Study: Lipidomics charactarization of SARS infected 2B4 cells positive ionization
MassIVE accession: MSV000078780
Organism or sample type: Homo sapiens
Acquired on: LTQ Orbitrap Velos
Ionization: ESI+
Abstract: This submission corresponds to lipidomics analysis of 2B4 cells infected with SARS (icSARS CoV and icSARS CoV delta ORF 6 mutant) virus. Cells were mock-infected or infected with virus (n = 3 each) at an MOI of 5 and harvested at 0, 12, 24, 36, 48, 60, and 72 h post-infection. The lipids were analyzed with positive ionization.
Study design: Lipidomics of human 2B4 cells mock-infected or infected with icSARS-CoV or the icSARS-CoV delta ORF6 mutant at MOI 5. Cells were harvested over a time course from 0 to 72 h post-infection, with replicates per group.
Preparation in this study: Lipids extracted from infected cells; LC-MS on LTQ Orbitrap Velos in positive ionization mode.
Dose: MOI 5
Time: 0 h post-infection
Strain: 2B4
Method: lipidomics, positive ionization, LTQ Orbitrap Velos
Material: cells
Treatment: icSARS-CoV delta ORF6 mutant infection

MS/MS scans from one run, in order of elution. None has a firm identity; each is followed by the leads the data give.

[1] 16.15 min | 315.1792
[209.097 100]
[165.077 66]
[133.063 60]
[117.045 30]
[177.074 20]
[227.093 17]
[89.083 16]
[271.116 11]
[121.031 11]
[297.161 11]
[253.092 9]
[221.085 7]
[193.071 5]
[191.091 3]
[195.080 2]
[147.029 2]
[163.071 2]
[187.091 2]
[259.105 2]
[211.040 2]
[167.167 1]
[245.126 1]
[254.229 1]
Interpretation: Composition C16H27O6+; not identified further. A better scan would help confirm this. Some main peaks are unassigned, so the spectrum may be mixed.

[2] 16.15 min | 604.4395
[103.039 100] C4H7O3+
[133.086 51]
[121.065 40] C8H9O+
[261.221 37] C18H29O+
[305.247 29] C20H33O2+
[165.091 27] C10H13O2+
[247.205 20] C17H27O+
[147.080 16] C10H11O+
[291.231 14] C19H31O2+
[177.112 7]
[163.111 7] C11H15O+
[209.117 7] C12H17O3+
[149.096 5] C10H13O+
[147.065 5] C6H11O4+
[135.080 5] C9H11O+
[259.169 4]
[93.070 3]
[131.070 2]
[191.106 2]
[119.049 2]
[103.075 2]
[91.054 2]
[207.138 2]
[193.122 2]
[135.117 2]
[167.106 2]
[119.086 1]
[177.126 1]
Interpretation: C32H62NO9+; most likely C32H58O9 as [M+NH4]+. No structure assigned. Estimated probability 0.80.
Candidates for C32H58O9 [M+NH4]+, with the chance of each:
  0.12 CCCCCCCCCCc1ccc(OCCOCCOCCOCCOCCOCCOCCOCCO)cc1 (in silico)
  0.88 something else

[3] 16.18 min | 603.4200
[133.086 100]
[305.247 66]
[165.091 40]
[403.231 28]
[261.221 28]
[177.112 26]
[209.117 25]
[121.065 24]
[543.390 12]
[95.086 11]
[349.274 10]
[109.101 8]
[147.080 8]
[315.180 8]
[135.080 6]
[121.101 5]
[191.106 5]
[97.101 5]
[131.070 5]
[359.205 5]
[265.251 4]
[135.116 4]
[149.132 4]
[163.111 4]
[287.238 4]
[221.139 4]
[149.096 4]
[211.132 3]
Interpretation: Low-mass fragments fit 133.086 C6H13O3+, 121.101 C9H13+, 121.065 C8H9O+, 109.101 C8H13+, 97.101 C7H13+, 95.086 C7H11+. Possible markers: 133.086 (polyethylene glycol unit). Candidate ion formulas, none certain: C31H59N2O9+ (100% of fragment height). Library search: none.

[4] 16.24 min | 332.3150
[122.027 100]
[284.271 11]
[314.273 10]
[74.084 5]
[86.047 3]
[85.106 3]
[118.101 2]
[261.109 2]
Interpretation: Best ion formula, uncertain: C19H42NO3+. A better scan would help confirm this. Some main peaks are unassigned, so the spectrum may be mixed.

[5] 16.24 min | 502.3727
[133.086 100]
[165.091 79] C10H13O2+
[291.232 68]
[121.065 61] C8H9O+
[247.205 38] C17H27O+
[359.206 35] C18H31O7+ (C9H21N lost)
[209.117 30] C12H17O3+
[361.273 25]
[177.112 22]
[147.080 15] C10H11O+
[271.154 8] C14H23O5+
[315.180 8] C16H27O6+ (C11H25NO lost)
[149.096 7] C10H13O+
[135.080 5] C9H11O+
[119.085 5] C9H11+
[203.179 5] C15H23+
[163.112 5] C11H15O+
[93.070 4] C7H9+
[485.348 4] C27H49O7+ (NH3 lost)
[191.107 3]
[269.226 3]
[273.221 3]
[121.101 3]
[335.257 3]
[330.279 3]
[129.055 3]
[95.086 2]
[167.106 2]
Interpretation: [M+NH4]+ of C27H48O7; a weak lead is CCCCCCCCCc1ccc(OCCOCCOCCOCCOCCOCCO)cc1 or something close to it. Class: Benzene and substituted derivatives. Estimated probability 0.51.
Candidates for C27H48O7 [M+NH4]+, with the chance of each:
  0.37 CCCCCCCCCc1ccc(OCCOCCOCCOCCOCCOCCO)cc1
  0.29 CCCCCCC(C)(C)c1ccc(OCCOCCOCCOCCOCCOCCO)cc1
  0.04 CCC(C)CCC(CC)c1ccc(OCCOCCOCCOCCOCCOCCO)cc1
  0.30 something else

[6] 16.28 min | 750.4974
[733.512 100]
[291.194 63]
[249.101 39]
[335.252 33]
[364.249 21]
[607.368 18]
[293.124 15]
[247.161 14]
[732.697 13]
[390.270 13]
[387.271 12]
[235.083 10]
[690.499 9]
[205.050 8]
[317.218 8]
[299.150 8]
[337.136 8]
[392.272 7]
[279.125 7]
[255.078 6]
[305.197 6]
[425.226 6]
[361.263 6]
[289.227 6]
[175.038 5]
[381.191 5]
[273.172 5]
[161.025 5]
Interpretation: Composition C38H72NO13+; not identified further. A better scan would help confirm this. Some main peaks are unassigned, so the spectrum may be mixed.

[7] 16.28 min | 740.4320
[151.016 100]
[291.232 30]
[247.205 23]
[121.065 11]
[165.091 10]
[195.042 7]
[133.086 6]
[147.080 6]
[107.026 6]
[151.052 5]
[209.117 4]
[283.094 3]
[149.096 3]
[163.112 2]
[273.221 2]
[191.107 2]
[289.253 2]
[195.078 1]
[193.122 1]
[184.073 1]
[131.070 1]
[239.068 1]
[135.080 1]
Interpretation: Low-mass fragments fit 133.086 C6H13O3+, 121.065 C8H9O+. Candidate ion formulas, none certain: C35H67NO13P+ (100% of fragment height). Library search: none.

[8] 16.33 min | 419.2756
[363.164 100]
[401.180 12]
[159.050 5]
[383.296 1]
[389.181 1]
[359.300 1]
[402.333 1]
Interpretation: Best ion formula, uncertain: C23H40NaO5+. Another ion of the same compound would help confirm this. Some main peaks are unassigned, so the spectrum may be mixed.

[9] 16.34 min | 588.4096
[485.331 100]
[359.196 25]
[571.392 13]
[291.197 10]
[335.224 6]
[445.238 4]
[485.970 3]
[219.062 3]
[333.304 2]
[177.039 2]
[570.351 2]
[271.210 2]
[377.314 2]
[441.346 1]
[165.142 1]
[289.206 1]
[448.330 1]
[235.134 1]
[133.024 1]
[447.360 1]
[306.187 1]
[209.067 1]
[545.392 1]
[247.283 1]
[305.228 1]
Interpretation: Best ion formula, uncertain: C31H58NO9+. A better scan would help confirm this.

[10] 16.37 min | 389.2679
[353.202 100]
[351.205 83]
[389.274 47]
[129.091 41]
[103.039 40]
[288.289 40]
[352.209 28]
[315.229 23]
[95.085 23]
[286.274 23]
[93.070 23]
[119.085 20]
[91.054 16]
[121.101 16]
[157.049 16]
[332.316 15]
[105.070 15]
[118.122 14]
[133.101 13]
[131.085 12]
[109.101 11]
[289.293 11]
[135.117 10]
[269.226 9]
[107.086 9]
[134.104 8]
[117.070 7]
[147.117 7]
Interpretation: Best ion formula, uncertain: C24H37O4+. This spectrum alone may not be enough to confirm it.

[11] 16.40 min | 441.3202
[121.065 100] C8H9O+
[165.091 76] C10H13O2+
[133.086 73]
[247.205 40] C17H27O+ (C8H18O5 lost)
[291.231 34] C19H31O2+ (C6H14O4 lost)
[209.117 20] C12H17O3+
[147.080 18] C10H11O+
[315.180 15] C16H27O6+ (C9H18 lost)
[149.096 11] C10H13O+
[177.112 8]
[135.080 7] C9H11O+
[271.153 5] C14H23O5+ (C11H22O lost)
[93.070 4] C7H9+
[163.112 4] C11H15O+
[227.128 4]
[119.049 2]
[193.122 2]
[405.333 2]
[191.106 1]
[119.085 1]
[367.201 1]
[315.229 1]
[352.209 1]
[351.204 1]
[331.224 1]
[373.235 1]
Interpretation: [M+H]+ of C25H44O6; a weak lead is CCCCCCCCCc1ccc(OCCOCCOCCOCCOCCO)cc1 or something close to it. Class: Phenol ethers. Estimated probability 0.52.
Candidates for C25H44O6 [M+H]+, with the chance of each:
  0.11 CCCCCCCCCc1ccc(OCCOCCOCCOCCOCCO)cc1
  0.09 CCCCCCC(C)(C)c1ccc(OCCOCCOCCOCCOCCO)cc1
  0.04 CCC(C)CCC(CC)c1ccc(OCCOCCOCCOCCOCCO)cc1
  0.76 something else

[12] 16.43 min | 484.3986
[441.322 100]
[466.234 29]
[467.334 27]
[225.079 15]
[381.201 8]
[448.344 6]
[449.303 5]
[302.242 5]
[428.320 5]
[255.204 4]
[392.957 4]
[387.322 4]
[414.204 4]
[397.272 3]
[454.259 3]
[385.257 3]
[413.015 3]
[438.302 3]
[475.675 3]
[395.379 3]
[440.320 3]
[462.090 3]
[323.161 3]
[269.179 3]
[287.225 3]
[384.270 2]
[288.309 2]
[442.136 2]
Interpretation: Best ion formula, uncertain: C28H54NO5+. A better scan would help confirm this. Some main peaks are unassigned, so the spectrum may be mixed.

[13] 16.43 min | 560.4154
[133.086 100]
[103.039 89] C4H7O3+
[305.247 70] C20H33O2+
[165.091 62] C10H13O2+
[121.065 47] C8H9O+
[261.221 42] C18H29O+
[209.117 27] C12H17O3+
[291.232 23] C19H31O2+
[177.112 21]
[247.206 16] C17H27O+
[403.232 15] C20H35O8+ (C10H23N lost)
[147.080 15] C10H11O+
[147.065 8] C6H11O4+
[191.107 6] C12H15O2+
[315.180 5] C16H27O6+
[163.112 5] C11H15O+
[349.273 5]
[149.096 5] C10H13O+
[359.205 4] C18H31O7+
[287.237 4]
[131.070 4]
[103.075 3]
[167.107 3]
[235.118 3]
[207.138 3]
[211.133 3]
[193.122 3]
[543.392 3]
Interpretation: Best ion formula, uncertain: C30H58NO8+. Estimated probability 0.59.
Candidates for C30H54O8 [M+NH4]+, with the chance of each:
  0.07 CCCCCCCCCCc1ccc(OCCOCCOCCOCCOCCOCCOCCO)cc1 (in silico)
  0.03 CCCCCCCC(C)(C)c1ccc(OCCOCCOCCOCCOCCOCCOCCO)cc1 (in silico)
  0.90 something else

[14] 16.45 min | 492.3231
[475.299 100] C28H44O4P+ (NH3 lost)
[483.929 30]
[436.224 19]
[474.347 12]
[421.255 9]
[422.281 7] C24H41NO3P+ (C4H6O lost)
[419.216 4]
[337.271 3]
[435.207 3]
[432.269 3]
[456.283 3]
[377.286 3]
[457.287 2]
[446.290 2]
[454.267 2]
[392.971 2]
[418.216 1]
[378.287 1]
[417.325 1]
[363.214 1]
Interpretation: Best ion formula, uncertain: C28H47NO4P+. Another ion of the same compound would help confirm this. Estimated probability 0.76.

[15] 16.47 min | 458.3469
[133.086 100]
[165.091 93] C10H13O2+
[121.065 89] C8H9O+
[315.179 84] C16H27O6+ (C9H21N lost)
[209.117 37] C12H17O3+
[291.231 36]
[247.205 23] C17H27O+
[177.112 16]
[147.080 11] C10H11O+
[271.153 10] C14H23O5+ (C11H25NO lost)
[227.128 7] C12H19O4+
[441.323 5] C25H45O6+ (NH3 lost)
[149.096 4]
[93.070 4]
[199.135 3]
[359.356 3]
[251.177 3]
[345.358 2]
[302.001 2]
[257.875 2]
[221.753 2]
[343.722 2]
[288.043 2]
[133.142 2]
Interpretation: [M+NH4]+ of C25H44O6; a weak lead is CCCCCCC(C)(C)c1ccc(OCCOCCOCCOCCOCCO)cc1 or something close to it. Class: Benzene and substituted derivatives. Estimated probability 0.52.
Candidates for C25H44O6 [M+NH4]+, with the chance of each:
  0.32 CCCCCCC(C)(C)c1ccc(OCCOCCOCCOCCOCCO)cc1
  0.11 CCCCCCCCCc1ccc(OCCOCCOCCOCCOCCO)cc1
  0.04 CCCCCC(C)(CC)c1ccc(OCCOCCOCCOCCOCCO)cc1
  0.04 CCC(C)CCC(CC)c1ccc(OCCOCCOCCOCCOCCO)cc1
  0.49 something else

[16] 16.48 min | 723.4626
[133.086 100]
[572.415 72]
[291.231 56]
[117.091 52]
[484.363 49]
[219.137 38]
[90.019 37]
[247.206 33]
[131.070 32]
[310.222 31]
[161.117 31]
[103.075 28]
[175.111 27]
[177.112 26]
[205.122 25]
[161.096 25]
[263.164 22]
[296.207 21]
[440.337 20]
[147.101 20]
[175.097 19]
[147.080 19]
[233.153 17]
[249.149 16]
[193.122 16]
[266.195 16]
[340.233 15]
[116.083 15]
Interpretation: Low-mass fragments fit 147.101 C7H15O3+, 133.086 C6H13O3+, 131.070 C6H11O3+, 117.091 C6H13O2+, 103.075 C5H11O2+. Possible markers: 133.086 (polyethylene glycol unit). Candidate ion formulas, none certain: C35H67N2O13+ (100% of fragment height). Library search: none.

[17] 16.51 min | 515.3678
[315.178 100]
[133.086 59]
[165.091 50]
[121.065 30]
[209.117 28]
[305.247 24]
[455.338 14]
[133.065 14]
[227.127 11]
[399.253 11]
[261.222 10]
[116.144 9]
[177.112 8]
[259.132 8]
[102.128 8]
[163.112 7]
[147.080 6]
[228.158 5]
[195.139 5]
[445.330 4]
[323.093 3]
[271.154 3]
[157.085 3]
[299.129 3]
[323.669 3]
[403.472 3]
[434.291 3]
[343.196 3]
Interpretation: Low-mass fragments fit 163.112 C11H15O+, 133.086 C6H13O3+, 121.065 C8H9O+, 116.144 C7H18N+, 102.128 C6H16N+. Possible markers: 133.086 (polyethylene glycol unit). Formula: undetermined. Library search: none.

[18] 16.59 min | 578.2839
[437.265 100] C26H38NaO4+ (C2H8NO4P lost)
[164.008 88] C2H8NNaO4P+
[120.966 79]
[415.284 61] C26H39O4+ (C2H7NNaO4P lost)
[489.237 45] C25H39NaO6P+ (C3H7NO2 lost)
[535.242 30] C26H41NaO8P+ (C2H5N lost)
[222.997 7] C4H9NaO7P+
[145.997 5] C2H6NNaO3P+
[176.992 4]
[95.086 3]
[455.277 3]
[121.101 2]
[109.101 2]
[204.987 2]
[123.117 1]
[97.101 1]
[93.070 1]
[131.085 1]
[135.117 1]
[115.075 1]
Interpretation: Best ion formula, uncertain: C28H46NNaO8P+.

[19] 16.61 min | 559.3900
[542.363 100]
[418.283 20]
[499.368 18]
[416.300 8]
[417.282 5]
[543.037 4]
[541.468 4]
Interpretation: Mass differences fit NH3 to 542.363, C2H4O2 to 499.368. Formula: undetermined. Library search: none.
